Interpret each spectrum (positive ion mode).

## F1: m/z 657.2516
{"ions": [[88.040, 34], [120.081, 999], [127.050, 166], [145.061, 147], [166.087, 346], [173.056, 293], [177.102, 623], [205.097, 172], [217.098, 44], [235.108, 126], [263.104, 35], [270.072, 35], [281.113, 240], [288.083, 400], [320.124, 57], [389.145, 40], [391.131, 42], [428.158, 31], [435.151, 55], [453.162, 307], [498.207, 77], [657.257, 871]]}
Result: By mass alone: 173.056 C6H9N2O4+, 166.087 C9H12NO2+, 145.061 C5H9N2O3+, 127.050 C5H7N2O2+, 120.081 C8H10N+. Often a marker: 120.081 (phenylalanine immonium); isomers are possible. No confident formula. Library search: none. RT = 2.5 min

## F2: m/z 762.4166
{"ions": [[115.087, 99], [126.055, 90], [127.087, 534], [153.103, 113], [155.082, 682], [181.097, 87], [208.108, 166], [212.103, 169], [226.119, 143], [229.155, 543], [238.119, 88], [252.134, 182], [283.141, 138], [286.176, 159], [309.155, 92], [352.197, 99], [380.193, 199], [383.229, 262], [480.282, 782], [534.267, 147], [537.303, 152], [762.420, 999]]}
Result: By mass alone: 153.103 C8H13N2O+, 126.055 C6H8NO2+, 115.087 C5H11N2O+. No confident formula. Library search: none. RT = 2.2 min

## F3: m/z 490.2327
{"ions": [[86.060, 613, "C4H8NO+"], [86.097, 58, "C5H12N+"], [104.053, 25], [143.082, 238, "C6H11N2O2+"], [143.118, 93, "C7H15N2O+"], [150.059, 56, "C5H12NO2S+"], [171.077, 391, "C7H11N2O3+"], [189.087, 35], [207.080, 109], [320.128, 999, "C12H22N3O5S+"]]}
Result: Tentative composition C20H36N5O7S+. RT = 2.1 min

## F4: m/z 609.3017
{"ions": [[156.180, 11], [195.074, 15, "C7H12N2NaO3+"], [308.158, 26, "C13H23N3NaO4+"], [342.141, 16, "C13H20N5O6+"], [353.159, 56], [398.181, 14], [399.164, 215, "C18H24N4NaO5+"], [405.213, 22, "C20H29N4O5+"], [428.078, 12], [450.832, 13], [466.242, 178, "C23H33N5NaO4+"], [480.241, 12], [512.248, 152, "C24H35N5NaO6+ (C5H7NO lost)"], [609.301, 999, "C29H42N6NaO7+ precursor"]]}
Result: Likely formula C29H42N6O7 ([M+Na]+, ion C29H42N6NaO7+). RT = 2.9 min

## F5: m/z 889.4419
{"ions": [[86.060, 547, "C4H8NO+"], [86.097, 193, "C5H12N+"], [120.081, 365, "C8H10N+"], [127.087, 32], [143.082, 259, "C6H11N2O2+"], [171.077, 999, "C7H11N2O3+"], [185.129, 148, "C9H17N2O2+"], [188.103, 215, "C7H14N3O3+"], [199.144, 39], [242.114, 75, "C10H16N3O4+"], [242.150, 239, "C11H20N3O3+"], [260.124, 855, "C10H18N3O5+"], [290.150, 111, "C15H20N3O3+"], [318.145, 317, "C16H20N3O4+"], [344.162, 65], [344.198, 42], [517.241, 73], [559.289, 37], [577.262, 410], [602.329, 85], [630.324, 327], [889.435, 94, "C40H61N10O13+ precursor"]]}
Result: Tentative composition C40H61N10O13+. RT = 2.3 min

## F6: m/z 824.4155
{"ions": [[86.060, 134, "C4H8NO+"], [86.097, 74, "C5H12N+"], [127.087, 999], [143.082, 30], [155.082, 441], [171.076, 252, "C7H11N2O3+"], [183.077, 25], [183.149, 425, "C10H19N2O+"], [195.150, 62, "C11H19N2O+"], [211.144, 87, "C11H19N2O2+"], [228.099, 28], [250.119, 126, "C12H16N3O3+"], [268.130, 154], [268.166, 56, "C13H22N3O3+"], [325.150, 96], [353.219, 102], [383.190, 84], [438.237, 26], [500.270, 116, "C21H42NO12+"], [535.292, 130], [670.343, 166], [824.417, 695, "C36H58N9O13+ precursor"]]}
Result: Likely formula C36H57N9O13 ([M+H]+, ion C36H58N9O13+). RT = 2.3 min

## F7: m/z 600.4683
{"ions": [[85.101, 155, "C6H13+"], [87.044, 72, "C4H7O2+"], [89.060, 999, "C4H9O2+"], [97.101, 21], [111.117, 22], [117.091, 64, "C6H13O2+"], [133.086, 547, "C6H13O3+"], [177.112, 153, "C8H17O4+"], [213.222, 22], [257.248, 60, "C16H33O2+"], [301.273, 25], [583.442, 54, "C30H63O10+ (NH3 lost)"], [600.466, 20, "C30H66NO10+ precursor"]]}
Result: Tentatively CCCCCCCCCCOCC(C)OCC(C)OCCOCCOCCOCCOCCOCCOCCO or a related isomer (C30H62O10, [M+NH4]+). Likely class: Organooxygen compounds. RT = 5.4 min.
Ranked candidates for C30H62O10 [M+NH4]+: CCCCCCCCCCOCC(C)OCC(C)OCCOCCOCCOCCOCCOCCOCCO, p=50%; Polidocanol, CCCCCCCCCCCCOCCOCCOCCOCCOCCOCCOCCOCCOCCO, p=3%; not listed, p=47%

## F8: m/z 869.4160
{"ions": [[86.060, 304, "C4H8NO+"], [120.081, 300, "C8H10N+"], [127.087, 999], [153.103, 234, "C8H13N2O+"], [155.082, 753], [171.077, 746, "C7H11N2O3+"], [173.092, 746, "C7H13N2O3+"], [208.108, 313, "C10H14N3O2+"], [226.119, 296, "C10H16N3O3+"], [229.135, 339, "C14H17N2O+"], [268.130, 352, "C12H18N3O4+"], [283.140, 246], [285.157, 267, "C13H17N8+"], [290.150, 445, "C15H20N3O3+"], [318.146, 317, "C17H16N7+"], [387.205, 506, "C21H23N8+"], [415.196, 342], [472.218, 267], [587.283, 603], [679.326, 253, "C38H43N6O6+"], [697.331, 924, "C33H45N8O9+"], [869.416, 968, "C40H57N10O12+ precursor"]]}
Result: Tentative composition C40H57N10O12+. RT = 2.3 min

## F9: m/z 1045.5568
{"ions": [[87.055, 78, "C3H7N2O+"], [136.076, 497, "C8H10NO+"], [167.081, 102, "C8H11N2O2+"], [195.076, 147, "C9H11N2O3+"], [198.222, 999, "C13H28N+"], [199.108, 343, "C9H15N2O3+"], [227.103, 464, "C10H15N2O4+"], [233.092, 146, "C12H13N2O3+"], [250.119, 85, "C12H16N3O3+"], [261.087, 109, "C13H13N2O4+"], [278.113, 173, "C13H16N3O4+"], [279.097, 175, "C13H15N2O5+"], [296.124, 151, "C13H18N3O5+"], [299.269, 156, "C17H35N2O2+"], [307.092, 167, "C14H15N2O6+"], [309.253, 86, "C18H33N2O2+"], [314.134, 161, "C13H20N3O6+"], [323.268, 78], [341.281, 93, "C19H37N2O3+"], [354.275, 94, "C19H36N3O3+"], [410.301, 75, "C22H40N3O4+"], [1011.501, 104]]}
Result: Tentatively Bacillomycin D1, CC(C)CCCCCCCCCC1CC(=O)NC(CC(N)=O)C(=O)NC(Cc2ccc(O)cc2)C(=O)NC(CC(N)=O)C(=O)N2CCCC2C(=O)NC(CCC(=O)O)C(=O)NC(CO)C(=O)NC(C(C)O)C(=O)N1 or a related isomer (C49H76N10O15, [M+H]+). Likely class: Carboxylic acids and derivatives. RT = 4.4 min

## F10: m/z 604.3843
{"ions": [[87.044, 323, "C4H7O2+"], [121.065, 161, "C8H9O+"], [163.076, 130, "C10H11O2+"], [177.127, 999, "C12H17O+ (*Cc1cc(C)c(O)c(C(C)(C)C)c1)"], [207.102, 600, "C12H15O3+"], [217.123, 24], [219.139, 70, "C14H19O2+ (*C(=O)CCc1cc(C)c(O)c(C(C)(C)C)c1)"], [263.164, 653, "C16H23O3+ (*CCOC(=O)CCc1cc(C)c(O)c(C(C)(C)C)c1)"], [475.233, 33]]}
Result: [M+NH4]+ of C34H50O8, probably Cc1cc(CCC(=O)OCCOCCOCCOC(=O)CCc2cc(C)c(O)c(C(C)(C)C)c2)cc(C(C)(C)C)c1O. Likely class: Benzene and substituted derivatives. RT = 5.4 min.
Ranked candidates for C34H50O8 [M+NH4]+: Cc1cc(CCC(=O)OCCOCCOCCOC(=O)CCc2cc(C)c(O)c(C(C)(C)C)c2)cc(C(C)(C)C)c1O, p=85%; not listed, p=15%

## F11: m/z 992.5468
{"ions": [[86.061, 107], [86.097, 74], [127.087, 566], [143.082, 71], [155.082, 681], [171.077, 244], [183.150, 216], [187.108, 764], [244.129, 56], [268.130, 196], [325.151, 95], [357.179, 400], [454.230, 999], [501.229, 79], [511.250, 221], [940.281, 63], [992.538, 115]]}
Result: By mass alone: 171.077 C7H11N2O3+, 86.097 C5H12N+, 86.061 C4H8NO+. No confident formula. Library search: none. RT = 2.3 min

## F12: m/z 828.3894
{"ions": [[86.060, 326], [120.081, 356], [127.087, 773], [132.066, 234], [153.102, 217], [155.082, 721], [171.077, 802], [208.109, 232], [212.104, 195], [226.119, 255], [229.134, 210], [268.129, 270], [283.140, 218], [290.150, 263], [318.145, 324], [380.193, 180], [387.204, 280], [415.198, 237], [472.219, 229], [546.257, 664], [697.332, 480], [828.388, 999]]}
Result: By mass alone: 171.077 C7H11N2O3+, 153.102 C8H13N2O+, 132.066 C5H10NO3+, 120.081 C8H10N+, 86.060 C4H8NO+. Often a marker: 120.081 (phenylalanine immonium); isomers are possible. No confident formula. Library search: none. RT = 2.2 min

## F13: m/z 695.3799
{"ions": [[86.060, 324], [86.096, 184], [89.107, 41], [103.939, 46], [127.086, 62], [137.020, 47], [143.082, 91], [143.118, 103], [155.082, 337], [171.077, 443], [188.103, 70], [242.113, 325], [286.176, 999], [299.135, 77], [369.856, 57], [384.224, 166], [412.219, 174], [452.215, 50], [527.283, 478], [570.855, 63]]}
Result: By mass alone: 171.077 C7H11N2O3+, 143.118 C7H15N2O+, 143.082 C6H11N2O2+, 86.096 C5H12N+, 86.060 C4H8NO+. Often a marker: 86.096 (leucine or isoleucine immonium); isomers are possible. No confident formula. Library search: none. RT = 2.5 min

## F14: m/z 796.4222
{"ions": [[86.060, 134, "C4H8NO+"], [86.097, 47, "C5H12N+"], [127.087, 999], [143.082, 46, "C6H11N2O2+"], [155.082, 456], [171.077, 236, "C7H11N2O3+"], [183.149, 439, "C10H19N2O+"], [195.149, 95, "C11H19N2O+"], [211.109, 41, "C10H15N2O3+"], [211.145, 95, "C11H19N2O2+"], [228.098, 41, "C9H14N3O4+"], [250.119, 117, "C12H16N3O3+"], [268.130, 186, "C12H18N3O4+"], [268.166, 53, "C13H22N3O3+"], [325.151, 68], [353.219, 107], [472.277, 105], [535.288, 141, "C25H39N6O7+"], [592.310, 50], [642.346, 116, "C28H48N7O10+"], [778.406, 47], [796.421, 636, "C35H58N9O12+ precursor"]]}
Result: Likely formula C35H57N9O12 ([M+H]+, ion C35H58N9O12+). Likely class: Polypeptides. RT = 2.2 min

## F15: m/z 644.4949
{"ions": [[85.101, 164, "C6H13+"], [87.044, 45, "C4H7O2+"], [89.060, 999, "C4H9O2+"], [97.102, 26], [99.117, 25], [117.091, 114, "C6H13O2+"], [133.086, 593, "C6H13O3+"], [176.108, 20], [177.113, 197, "C8H17O4+"], [221.138, 46, "C10H21O5+"], [257.248, 40], [271.066, 21], [301.276, 35], [320.860, 21], [389.003, 21], [627.467, 86, "C32H67O11+ (NH3 lost)"], [632.438, 24]]}
Result: Tentatively CCCCCCCCCCCCOCCOCCOCCOCCOCCOCCOCCOCCOCCOCCO or a related isomer (C32H66O11, [M+NH4]+). Likely class: Organooxygen compounds. RT = 5.4 min.
Ranked candidates for C32H66O11 [M+NH4]+: CCCCCCCCCCCCOCCOCCOCCOCCOCCOCCOCCOCCOCCOCCO, p=67%; CC(C)CC(C)CC(CC(C)C)OCCOCCOCCOCCOCCOCCOCCOCCOCCOCCO, p=3%; not listed, p=30%

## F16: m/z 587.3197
{"ions": [[86.097, 200, "C5H12N+"], [116.071, 136, "C5H10NO2+"], [120.081, 130, "C8H10N+"], [127.087, 103], [155.082, 999], [172.108, 235, "C7H14N3O2+"], [177.102, 118, "C10H13N2O+"], [212.103, 50, "C9H14N3O3+"], [229.154, 70, "C11H21N2O3+"], [240.171, 146, "C12H22N3O2+"], [245.165, 63, "C15H21N2O+"], [268.165, 532, "C13H22N3O3+"], [273.159, 29], [297.192, 40], [325.187, 59, "C15H25N4O4+"], [331.177, 27], [347.209, 28], [359.172, 77, "C18H23N4O4+"], [370.212, 25], [383.229, 326, "C18H31N4O5+"], [444.260, 249, "C23H34N5O4+"], [472.255, 272, "C24H34N5O5+"]]}
Result: Likely formula C29H42N6O7 ([M+H]+, ion C29H43N6O7+). Likely class: Polypeptides. RT = 2.8 min.
Ranked candidates for C29H42N6O7 [M+H]+: CCC(C)C(NC(=O)CNC(=O)C1CCCN1C(=O)C(Cc1ccccc1)NC(=O)CN)C(=O)N1CCCC1C(=O)O (in silico), p=9%; CC(C)CC(NC(=O)CNC(=O)C1CCCN1C(=O)C(Cc1ccccc1)NC(=O)CN)C(=O)N1CCCC1C(=O)O (in silico), p=4%; not listed, p=87%

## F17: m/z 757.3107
{"ions": [[86.060, 34, "C4H8NO+"], [120.080, 23, "C8H10N+"], [127.086, 31], [143.082, 18, "C6H11N2O2+"], [155.081, 30], [171.076, 37, "C7H11N2O3+"], [187.108, 20, "C8H15N2O3+"], [271.332, 19], [307.137, 18], [359.369, 17], [369.156, 22], [415.159, 154], [440.191, 271], [485.209, 23], [486.200, 121], [511.160, 25], [511.229, 399], [520.320, 17], [583.214, 249], [597.217, 17], [658.247, 230], [757.311, 999, "C32H46N8NaO12+ precursor"]]}
Result: Tentative composition C32H46N8NaO12+. RT = 2.2 min

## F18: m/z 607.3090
{"ions": [[86.060, 451, "C4H8NO+"], [86.097, 100, "C5H12N+"], [99.903, 39], [120.081, 115, "C8H10N+"], [143.082, 257, "C6H11N2O2+"], [143.119, 90, "C7H15N2O+"], [159.077, 104, "C6H11N2O3+"], [166.087, 337, "C9H12NO2+"], [171.077, 678, "C7H11N2O3+"], [203.119, 47], [249.124, 415, "C13H17N2O3+"], [267.134, 300, "C13H19N2O4+"], [272.124, 497, "C11H18N3O5+"], [306.145, 218, "C15H20N3O4+"], [414.235, 79, "C18H32N5O6+"], [419.194, 415], [437.203, 999, "C20H29N4O7+"]]}
Result: Tentative composition C28H43N6O9+. RT = 2.3 min

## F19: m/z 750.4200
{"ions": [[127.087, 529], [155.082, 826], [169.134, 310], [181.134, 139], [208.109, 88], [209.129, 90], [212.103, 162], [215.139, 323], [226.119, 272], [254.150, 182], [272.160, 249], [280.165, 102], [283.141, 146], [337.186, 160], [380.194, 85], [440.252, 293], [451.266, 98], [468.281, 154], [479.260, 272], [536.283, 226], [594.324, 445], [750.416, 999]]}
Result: By mass alone: 169.134 C9H17N2O+. No confident formula. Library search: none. RT = 2.2 min

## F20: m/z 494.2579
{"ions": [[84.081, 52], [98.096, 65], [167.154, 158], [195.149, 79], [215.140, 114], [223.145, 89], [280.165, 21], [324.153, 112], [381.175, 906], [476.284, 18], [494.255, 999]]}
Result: By mass alone: 167.154 C10H19N2+, 98.096 C6H12N+, 84.081 C5H10N+. No confident formula. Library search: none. RT = 2.4 min

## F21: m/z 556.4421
{"ions": [[85.101, 190, "C6H13+"], [87.044, 67, "C4H7O2+"], [89.060, 999, "C4H9O2+"], [97.101, 23], [117.091, 56, "C6H13O2+"], [133.086, 537, "C6H13O3+"], [177.112, 158, "C8H17O4+"], [221.138, 23], [257.247, 69, "C16H33O2+"], [301.274, 38], [371.228, 60, "C16H35O9+"], [539.415, 75, "C28H59O9+ (NH3 lost)"]]}
Result: Tentatively Octaethylene glycol monododecyl ether, CCCCCCCCCCCCOCCOCCOCCOCCOCCOCCOCCOCCO or a related isomer (C28H58O9, [M+NH4]+). Likely class: Organooxygen compounds. RT = 5.4 min.
Ranked candidates for C28H58O9 [M+NH4]+: Octaethylene glycol monododecyl ether, CCCCCCCCCCCCOCCOCCOCCOCCOCCOCCOCCOCCO, p=58%; not listed, p=42%

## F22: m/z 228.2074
{"ions": [[105.935, 47], [116.952, 63], [156.139, 935, "C9H18NO+ (C3H8N2 lost)"], [163.941, 50], [183.149, 999, "C10H19N2O+ (C2H7N lost)"]]}
Result: Tentative composition C12H26N3O+. RT = 2.9 min

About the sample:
Sample origin: Bacillus
Mass spectrometer: Q Exactive
Preparation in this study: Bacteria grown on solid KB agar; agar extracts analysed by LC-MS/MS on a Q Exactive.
Time: 48 h
Title: Pseud Bac interaction
